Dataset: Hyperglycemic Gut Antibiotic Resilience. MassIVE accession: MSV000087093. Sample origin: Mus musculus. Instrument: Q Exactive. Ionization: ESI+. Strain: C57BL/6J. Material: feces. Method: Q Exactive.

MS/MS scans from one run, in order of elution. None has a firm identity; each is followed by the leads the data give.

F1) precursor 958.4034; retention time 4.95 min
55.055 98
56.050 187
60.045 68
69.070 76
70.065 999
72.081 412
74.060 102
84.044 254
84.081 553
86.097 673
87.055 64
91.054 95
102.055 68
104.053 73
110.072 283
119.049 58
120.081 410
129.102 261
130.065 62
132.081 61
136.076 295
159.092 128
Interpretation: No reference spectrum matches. Formula: undetermined. By mass alone: 159.092 C10H11N2+, 136.076 C8H10NO+, 132.081 C9H10N+, 130.065 C9H8N+, 129.102 C6H13N2O+, 120.081 C8H10N+, 110.072 C5H8N3+, 102.055 C4H8NO2+, 91.054 C7H7+, 87.055 C3H7N2O+, 86.097 C5H12N+, 84.081 C5H10N+, 84.044 C4H6NO+, 74.060 C3H8NO+, 72.081 C4H10N+, 70.065 C4H8N+, 69.070 C5H9+, 60.045 C2H6NO+, 56.050 C3H6N+, 55.055 C4H7+. Possible markers: 136.076 (tyrosine immonium), 120.081 (phenylalanine immonium), 110.072 (histidine immonium).

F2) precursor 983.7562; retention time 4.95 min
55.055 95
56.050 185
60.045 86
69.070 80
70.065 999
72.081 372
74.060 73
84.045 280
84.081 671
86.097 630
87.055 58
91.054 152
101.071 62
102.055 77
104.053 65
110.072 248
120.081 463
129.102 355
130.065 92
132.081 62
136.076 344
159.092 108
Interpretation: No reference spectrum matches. Formula: undetermined. By mass alone: 159.092 C10H11N2+, 136.076 C8H10NO+, 132.081 C9H10N+, 130.065 C9H8N+, 129.102 C6H13N2O+, 120.081 C8H10N+, 110.072 C5H8N3+, 102.055 C4H8NO2+, 101.071 C4H9N2O+, 91.054 C7H7+, 87.055 C3H7N2O+, 86.097 C5H12N+, 84.081 C5H10N+, 84.045 C4H6NO+, 74.060 C3H8NO+, 72.081 C4H10N+, 70.065 C4H8N+, 69.070 C5H9+, 60.045 C2H6NO+, 56.050 C3H6N+, 55.055 C4H7+. Possible markers: 136.076 (tyrosine immonium), 120.081 (phenylalanine immonium), 110.072 (histidine immonium).

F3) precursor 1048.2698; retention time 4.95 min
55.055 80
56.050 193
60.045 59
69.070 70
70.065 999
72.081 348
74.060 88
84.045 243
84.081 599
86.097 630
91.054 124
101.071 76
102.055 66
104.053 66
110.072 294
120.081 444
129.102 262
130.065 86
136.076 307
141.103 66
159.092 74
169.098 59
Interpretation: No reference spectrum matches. Formula: undetermined. By mass alone: 169.098 C8H13N2O2+, 159.092 C10H11N2+, 141.103 C7H13N2O+, 136.076 C8H10NO+, 130.065 C9H8N+, 129.102 C6H13N2O+, 120.081 C8H10N+, 110.072 C5H8N3+, 102.055 C4H8NO2+, 101.071 C4H9N2O+, 91.054 C7H7+, 86.097 C5H12N+, 84.081 C5H10N+, 84.045 C4H6NO+, 74.060 C3H8NO+, 72.081 C4H10N+, 70.065 C4H8N+, 69.070 C5H9+, 60.045 C2H6NO+, 56.050 C3H6N+, 55.055 C4H7+. Possible markers: 136.076 (tyrosine immonium), 120.081 (phenylalanine immonium), 110.072 (histidine immonium).

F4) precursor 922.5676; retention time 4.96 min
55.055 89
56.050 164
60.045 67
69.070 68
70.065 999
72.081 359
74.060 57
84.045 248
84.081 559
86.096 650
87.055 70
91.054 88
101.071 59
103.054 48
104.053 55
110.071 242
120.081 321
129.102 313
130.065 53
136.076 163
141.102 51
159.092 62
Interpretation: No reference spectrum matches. Formula: undetermined. By mass alone: 159.092 C10H11N2+, 141.102 C7H13N2O+, 136.076 C8H10NO+, 130.065 C9H8N+, 129.102 C6H13N2O+, 120.081 C8H10N+, 110.071 C5H8N3+, 101.071 C4H9N2O+, 91.054 C7H7+, 87.055 C3H7N2O+, 86.096 C5H12N+, 84.081 C5H10N+, 84.045 C4H6NO+, 74.060 C3H8NO+, 72.081 C4H10N+, 70.065 C4H8N+, 69.070 C5H9+, 60.045 C2H6NO+, 56.050 C3H6N+, 55.055 C4H7+. Possible markers: 136.076 (tyrosine immonium), 120.081 (phenylalanine immonium), 110.071 (histidine immonium).

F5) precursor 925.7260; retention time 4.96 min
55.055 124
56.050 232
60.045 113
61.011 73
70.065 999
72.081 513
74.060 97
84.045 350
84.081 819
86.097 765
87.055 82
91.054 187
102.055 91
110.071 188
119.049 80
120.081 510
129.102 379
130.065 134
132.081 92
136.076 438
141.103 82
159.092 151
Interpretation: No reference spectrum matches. Formula: undetermined. By mass alone: 159.092 C10H11N2+, 141.103 C7H13N2O+, 136.076 C8H10NO+, 132.081 C9H10N+, 130.065 C9H8N+, 129.102 C6H13N2O+, 120.081 C8H10N+, 110.071 C5H8N3+, 102.055 C4H8NO2+, 91.054 C7H7+, 87.055 C3H7N2O+, 86.097 C5H12N+, 84.081 C5H10N+, 84.045 C4H6NO+, 74.060 C3H8NO+, 72.081 C4H10N+, 70.065 C4H8N+, 60.045 C2H6NO+, 56.050 C3H6N+, 55.055 C4H7+. Possible markers: 159.092 (tryptophan immonium), 136.076 (tyrosine immonium), 120.081 (phenylalanine immonium).

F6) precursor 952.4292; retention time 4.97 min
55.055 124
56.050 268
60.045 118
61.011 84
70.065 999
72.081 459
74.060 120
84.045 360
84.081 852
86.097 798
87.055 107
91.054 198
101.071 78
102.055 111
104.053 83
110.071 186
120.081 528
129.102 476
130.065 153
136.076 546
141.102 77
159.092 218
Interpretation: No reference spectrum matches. Formula: undetermined. By mass alone: 159.092 C10H11N2+, 141.102 C7H13N2O+, 136.076 C8H10NO+, 130.065 C9H8N+, 129.102 C6H13N2O+, 120.081 C8H10N+, 110.071 C5H8N3+, 102.055 C4H8NO2+, 101.071 C4H9N2O+, 91.054 C7H7+, 87.055 C3H7N2O+, 86.097 C5H12N+, 84.081 C5H10N+, 84.045 C4H6NO+, 74.060 C3H8NO+, 72.081 C4H10N+, 70.065 C4H8N+, 60.045 C2H6NO+, 56.050 C3H6N+, 55.055 C4H7+. Possible markers: 159.092 (tryptophan immonium), 136.076 (tyrosine immonium), 130.065 (indole methylene).

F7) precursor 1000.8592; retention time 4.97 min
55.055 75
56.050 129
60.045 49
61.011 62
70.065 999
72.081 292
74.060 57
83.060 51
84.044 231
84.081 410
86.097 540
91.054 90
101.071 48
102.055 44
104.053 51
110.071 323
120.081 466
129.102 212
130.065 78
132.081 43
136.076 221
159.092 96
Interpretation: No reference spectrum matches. Formula: undetermined. By mass alone: 159.092 C10H11N2+, 136.076 C8H10NO+, 130.065 C9H8N+, 129.102 C6H13N2O+, 120.081 C8H10N+, 110.071 C5H8N3+, 91.054 C7H7+, 86.097 C5H12N+, 84.081 C5H10N+, 84.044 C4H6NO+, 83.060 C4H7N2+, 74.060 C3H8NO+, 72.081 C4H10N+, 70.065 C4H8N+, 56.050 C3H6N+, 55.055 C4H7+. Possible markers: 136.076 (tyrosine immonium), 120.081 (phenylalanine immonium), 110.071 (histidine immonium).

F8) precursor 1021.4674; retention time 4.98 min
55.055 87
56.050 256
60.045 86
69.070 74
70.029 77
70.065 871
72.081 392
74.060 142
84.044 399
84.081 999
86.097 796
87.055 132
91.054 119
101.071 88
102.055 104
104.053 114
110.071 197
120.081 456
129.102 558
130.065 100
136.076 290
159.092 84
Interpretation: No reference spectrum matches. Formula: undetermined. By mass alone: 159.092 C10H11N2+, 136.076 C8H10NO+, 130.065 C9H8N+, 129.102 C6H13N2O+, 120.081 C8H10N+, 110.071 C5H8N3+, 102.055 C4H8NO2+, 101.071 C4H9N2O+, 91.054 C7H7+, 87.055 C3H7N2O+, 86.097 C5H12N+, 84.081 C5H10N+, 84.044 C4H6NO+, 74.060 C3H8NO+, 72.081 C4H10N+, 70.065 C4H8N+, 70.029 C3H4NO+, 69.070 C5H9+, 60.045 C2H6NO+, 56.050 C3H6N+, 55.055 C4H7+. Possible markers: 136.076 (tyrosine immonium), 120.081 (phenylalanine immonium), 110.071 (histidine immonium).
